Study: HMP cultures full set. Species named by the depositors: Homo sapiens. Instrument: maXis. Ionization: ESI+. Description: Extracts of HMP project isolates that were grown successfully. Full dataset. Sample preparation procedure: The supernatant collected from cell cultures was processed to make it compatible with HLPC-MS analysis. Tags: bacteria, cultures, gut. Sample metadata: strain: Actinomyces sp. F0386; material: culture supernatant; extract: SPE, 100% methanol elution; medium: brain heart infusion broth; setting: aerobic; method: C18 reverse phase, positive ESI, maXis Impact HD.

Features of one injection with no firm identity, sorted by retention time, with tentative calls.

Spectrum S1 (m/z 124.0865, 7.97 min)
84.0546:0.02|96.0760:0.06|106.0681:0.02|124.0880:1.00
Ion C6H10N3+, likely [M+H]+ of C6H9N3; structure open.

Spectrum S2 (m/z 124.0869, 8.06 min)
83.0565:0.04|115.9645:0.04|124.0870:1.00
Composition C6H10N3+; not identified further. This scan alone may not settle the call.

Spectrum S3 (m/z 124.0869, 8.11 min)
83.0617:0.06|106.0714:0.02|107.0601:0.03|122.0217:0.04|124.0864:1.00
Composition C6H10N3+; not identified further. This scan alone may not settle the call.

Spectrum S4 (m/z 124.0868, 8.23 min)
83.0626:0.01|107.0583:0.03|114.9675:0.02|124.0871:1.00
Composition C6H10N3+; not identified further.

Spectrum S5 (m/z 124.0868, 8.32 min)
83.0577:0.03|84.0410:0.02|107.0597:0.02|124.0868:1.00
Ion formula probably C6H10N3+. This scan alone may not settle the call.

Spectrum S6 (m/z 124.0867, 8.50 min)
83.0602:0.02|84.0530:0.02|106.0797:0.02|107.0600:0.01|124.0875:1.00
Composition C6H10N3+; not identified further.

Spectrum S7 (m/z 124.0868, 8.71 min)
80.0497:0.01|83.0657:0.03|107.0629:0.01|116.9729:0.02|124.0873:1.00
Ion C6H10N3+, likely [M+H]+ of C6H9N3; structure open.

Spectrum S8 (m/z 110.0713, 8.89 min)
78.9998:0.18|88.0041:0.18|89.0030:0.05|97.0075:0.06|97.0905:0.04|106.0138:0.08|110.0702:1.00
Composition C5H8N3+; not identified further. This scan alone may not settle the call.
